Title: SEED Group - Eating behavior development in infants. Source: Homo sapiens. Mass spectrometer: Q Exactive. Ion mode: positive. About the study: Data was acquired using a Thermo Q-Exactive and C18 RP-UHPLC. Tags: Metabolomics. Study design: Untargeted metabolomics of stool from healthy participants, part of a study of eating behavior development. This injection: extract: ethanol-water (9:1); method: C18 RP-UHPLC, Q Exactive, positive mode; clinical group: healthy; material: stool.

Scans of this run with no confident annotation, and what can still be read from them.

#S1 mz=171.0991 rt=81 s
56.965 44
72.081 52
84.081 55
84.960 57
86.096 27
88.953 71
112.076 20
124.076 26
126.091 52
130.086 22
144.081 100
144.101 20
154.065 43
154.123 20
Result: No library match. No formula scored well. Low-mass fragments fit 130.086 C6H12NO2+, 126.091 C7H12NO+, 124.076 C7H10NO+, 112.076 C6H10NO+.

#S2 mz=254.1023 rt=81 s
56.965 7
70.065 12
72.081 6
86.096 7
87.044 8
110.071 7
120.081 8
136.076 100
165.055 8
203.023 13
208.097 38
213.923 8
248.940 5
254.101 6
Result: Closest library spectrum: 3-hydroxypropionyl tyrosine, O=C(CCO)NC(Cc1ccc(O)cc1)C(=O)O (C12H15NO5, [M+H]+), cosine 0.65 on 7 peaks; too weak to name it. Formula candidates: C12H16NO5+ (score 0.79, explains 63%). If right, neutral C12H15NO5, [M+H]+. Assuming C12H16NO5+: main product ions: 208.097 C11H14NO3+, 165.055 C9H9O3+, 136.076 C8H10NO+, 120.081 C8H10N+, 87.044 C4H7O2+, 86.096 C5H12N+, 72.081 C4H10N+, 70.065 C4H8N+. Neutral losses: CH2O2 to 208.097.

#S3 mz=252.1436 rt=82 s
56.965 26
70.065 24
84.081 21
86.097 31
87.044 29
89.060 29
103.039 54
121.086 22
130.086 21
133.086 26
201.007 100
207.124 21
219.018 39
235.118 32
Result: Best ion formula, uncertain: C10H22NO6+. A better scan would help confirm this.
Fragment ions: 87.044 = C4H7O2+; 89.060 = C4H9O2+; 103.039 = C4H7O3+; 121.086 = C5H13O3+; 235.118 = C10H19O6+

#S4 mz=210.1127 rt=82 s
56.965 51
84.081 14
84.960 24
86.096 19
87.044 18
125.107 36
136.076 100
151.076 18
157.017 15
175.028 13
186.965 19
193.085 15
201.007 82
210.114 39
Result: [M+H]+ of C11H15NO3; a weak lead is Tyrosine ethyl ester, CCOC(=O)C(N)Cc1ccc(O)cc1 or something close to it.

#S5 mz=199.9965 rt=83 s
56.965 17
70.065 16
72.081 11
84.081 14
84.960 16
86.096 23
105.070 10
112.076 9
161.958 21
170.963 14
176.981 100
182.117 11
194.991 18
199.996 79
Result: Reads as iron adduct ion (FeC2H9N4O2Na+).

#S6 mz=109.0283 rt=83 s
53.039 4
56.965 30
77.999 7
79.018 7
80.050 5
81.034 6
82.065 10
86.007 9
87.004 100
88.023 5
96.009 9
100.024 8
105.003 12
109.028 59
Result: Best ion formula, uncertain: C6H5O2+. Possibly formed in the source. Some main peaks are unassigned, so the spectrum may be mixed.

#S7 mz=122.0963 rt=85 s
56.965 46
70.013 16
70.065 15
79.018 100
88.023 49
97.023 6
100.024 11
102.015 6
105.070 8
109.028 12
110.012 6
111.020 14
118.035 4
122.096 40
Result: Ion formula C8H12N+; adduct and structure open. A better scan would help confirm this. Some main peaks are unassigned, so the spectrum may be mixed.

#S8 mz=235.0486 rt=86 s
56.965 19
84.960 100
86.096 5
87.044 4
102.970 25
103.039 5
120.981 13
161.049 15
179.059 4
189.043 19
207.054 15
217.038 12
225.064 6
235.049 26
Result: Reads as calcium adduct ion (CaC7H15O6+).

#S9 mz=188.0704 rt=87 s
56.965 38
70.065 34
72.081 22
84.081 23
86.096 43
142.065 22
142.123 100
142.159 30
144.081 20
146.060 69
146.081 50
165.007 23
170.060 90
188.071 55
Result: Best ion formula, uncertain: C11H10NO2+.

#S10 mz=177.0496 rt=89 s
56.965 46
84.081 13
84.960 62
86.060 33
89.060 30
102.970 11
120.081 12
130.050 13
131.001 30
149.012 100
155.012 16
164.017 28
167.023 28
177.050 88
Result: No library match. No formula scored well. Low-mass fragments fit 130.050 C5H8NO3+.

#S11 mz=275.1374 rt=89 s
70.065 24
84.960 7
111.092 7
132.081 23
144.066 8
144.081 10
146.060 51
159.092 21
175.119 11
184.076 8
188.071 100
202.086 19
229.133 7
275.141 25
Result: Reads as calcium adduct ion (CaC9H26NO4Na+).

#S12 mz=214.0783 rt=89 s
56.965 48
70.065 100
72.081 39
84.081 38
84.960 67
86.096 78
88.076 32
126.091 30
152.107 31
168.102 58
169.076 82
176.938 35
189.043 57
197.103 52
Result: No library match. No formula scored well. Low-mass fragments fit 152.107 C9H14NO+, 88.076 C4H10NO+.

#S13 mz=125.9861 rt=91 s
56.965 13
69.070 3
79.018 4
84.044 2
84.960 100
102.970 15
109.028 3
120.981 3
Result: Reads as calcium adduct ion (CaC3H4NO2+).

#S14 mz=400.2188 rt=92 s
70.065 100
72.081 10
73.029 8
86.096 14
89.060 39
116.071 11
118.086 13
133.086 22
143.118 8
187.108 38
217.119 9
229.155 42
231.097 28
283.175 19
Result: Best ion formula, uncertain: C17H30N5O6+.
Fragment ions: 70.065 = C4H8N+; 72.081 = C4H10N+; 73.029 = C3H5O2+; 86.096 = C5H12N+; 89.060 = C4H9O2+; 116.071 = C5H10NO2+; 118.086 = C5H12NO2+; 143.118 = C7H15N2O+; 187.108 = C8H15N2O3+; 217.119 = C9H17N2O4+; 229.155 = C11H21N2O3+; 231.097 = C9H15N2O5+

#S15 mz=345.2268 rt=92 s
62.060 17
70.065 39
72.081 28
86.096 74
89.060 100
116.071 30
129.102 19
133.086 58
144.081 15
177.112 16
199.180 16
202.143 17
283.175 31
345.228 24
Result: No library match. No formula scored well. Low-mass fragments fit 144.081 C10H10N+, 129.102 C6H13N2O+, 116.071 C5H10NO2+, 89.060 C4H9O2+, 86.096 C5H12N+, 72.081 C4H10N+, 70.065 C4H8N+, 62.060 C2H8NO+. Possible markers: 89.060 (polyethylene glycol unit), 86.096 (leucine or isoleucine immonium), 70.065 (proline immonium).
